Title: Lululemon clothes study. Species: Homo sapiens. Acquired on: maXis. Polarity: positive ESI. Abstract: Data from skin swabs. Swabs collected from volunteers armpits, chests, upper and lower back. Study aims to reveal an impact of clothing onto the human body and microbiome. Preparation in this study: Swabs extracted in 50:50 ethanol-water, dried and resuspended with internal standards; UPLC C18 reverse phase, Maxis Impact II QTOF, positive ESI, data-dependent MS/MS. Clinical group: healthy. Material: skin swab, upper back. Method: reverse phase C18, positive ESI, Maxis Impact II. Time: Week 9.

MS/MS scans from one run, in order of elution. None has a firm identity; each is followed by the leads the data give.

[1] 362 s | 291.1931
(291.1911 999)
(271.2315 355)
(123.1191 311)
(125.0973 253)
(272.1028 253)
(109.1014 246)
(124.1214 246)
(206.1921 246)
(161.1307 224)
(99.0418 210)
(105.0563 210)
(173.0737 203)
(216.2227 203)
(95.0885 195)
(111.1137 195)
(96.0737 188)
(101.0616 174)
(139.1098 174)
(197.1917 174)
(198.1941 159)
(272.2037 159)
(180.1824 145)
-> Composition C16H28NaO3+; not identified further. Another ion of the same compound would help confirm this.

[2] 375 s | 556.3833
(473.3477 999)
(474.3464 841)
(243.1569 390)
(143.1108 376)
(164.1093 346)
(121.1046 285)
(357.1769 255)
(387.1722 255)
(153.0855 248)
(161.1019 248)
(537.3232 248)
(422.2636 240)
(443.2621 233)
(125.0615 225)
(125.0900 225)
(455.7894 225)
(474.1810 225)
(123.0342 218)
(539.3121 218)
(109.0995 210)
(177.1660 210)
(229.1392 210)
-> Low-mass fragments fit 125.0615 C7H9O2+.

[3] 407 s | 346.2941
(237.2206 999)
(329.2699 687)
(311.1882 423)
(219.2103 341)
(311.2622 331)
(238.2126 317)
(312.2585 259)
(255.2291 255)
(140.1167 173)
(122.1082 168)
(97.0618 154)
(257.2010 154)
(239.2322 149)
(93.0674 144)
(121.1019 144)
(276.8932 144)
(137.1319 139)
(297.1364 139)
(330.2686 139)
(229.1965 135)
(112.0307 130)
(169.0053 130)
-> Composition C19H40NO4+; not identified further. Another ion of the same compound would help confirm this.

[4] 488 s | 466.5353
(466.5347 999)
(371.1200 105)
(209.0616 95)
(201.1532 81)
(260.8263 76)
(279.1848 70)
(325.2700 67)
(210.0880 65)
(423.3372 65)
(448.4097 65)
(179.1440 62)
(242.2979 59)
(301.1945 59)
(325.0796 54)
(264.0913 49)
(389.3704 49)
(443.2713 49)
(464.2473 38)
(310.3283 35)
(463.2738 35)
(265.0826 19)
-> Ion formula probably C32H68N+. This scan alone may not settle the call.

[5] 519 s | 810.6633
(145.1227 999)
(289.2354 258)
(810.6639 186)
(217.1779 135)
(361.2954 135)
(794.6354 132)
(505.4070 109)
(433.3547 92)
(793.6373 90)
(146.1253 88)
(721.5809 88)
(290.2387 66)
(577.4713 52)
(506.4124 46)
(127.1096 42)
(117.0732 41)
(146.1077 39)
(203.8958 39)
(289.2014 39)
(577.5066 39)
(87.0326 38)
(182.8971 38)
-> Ion formula probably C44H92NO11+.
Peak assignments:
145.1227 = C8H17O2+
217.1779 = C12H25O3+
289.2354 = C16H33O4+
361.2954 = C20H41O5+
433.3547 = C24H49O6+
505.4070 = C28H57O7+
577.4713 = C32H65O8+
721.5809 = C40H81O10+
793.6373 = C44H89O11+
794.6354 = C43H88NO11+
810.6639 = C44H92NO11+ precursor
Structure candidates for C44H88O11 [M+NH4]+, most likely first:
C1CCOCCCCOCCCCOCCCCOCCCCOCCCCOCCCCOCCCCOCCCCOCCCCOCCCCOC1: 0.44
something else: 0.56

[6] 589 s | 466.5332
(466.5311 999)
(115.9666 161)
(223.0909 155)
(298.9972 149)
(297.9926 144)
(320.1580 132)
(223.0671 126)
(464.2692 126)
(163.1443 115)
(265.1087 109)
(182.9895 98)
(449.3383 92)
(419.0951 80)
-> Ion formula probably C32H68N+. This scan alone may not settle the call.
